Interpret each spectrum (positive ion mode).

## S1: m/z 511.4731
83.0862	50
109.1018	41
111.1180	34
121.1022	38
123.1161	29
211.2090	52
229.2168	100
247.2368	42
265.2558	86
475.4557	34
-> Tentative composition C32H63O4+. This scan alone may not settle the call. RT = 489 s

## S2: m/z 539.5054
79.0526	18
83.0846	34	C6H11+
95.0854	18	C7H11+
121.1009	40	C9H13+
135.1167	18	C10H15+
237.2248	34
247.2418	27	C18H31+
265.2535	100	C18H33O+
283.2969	17
311.2970	37
-> Tentative composition C34H67O4+. Confidence 0.88. RT = 490 s

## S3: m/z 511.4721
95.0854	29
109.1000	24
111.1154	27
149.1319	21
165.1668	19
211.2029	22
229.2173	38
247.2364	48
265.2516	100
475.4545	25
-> Tentative composition C32H63O4+. This scan alone may not settle the call. RT = 490 s

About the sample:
Organism: Homo sapiens
Acquired on: maXis
Extract: 90% ethanol
Clinical group: rotavirus vaccine non-responder
Cesarean delivery: No
Treatment: antibiotic use: <6 months
Material: stool
Title: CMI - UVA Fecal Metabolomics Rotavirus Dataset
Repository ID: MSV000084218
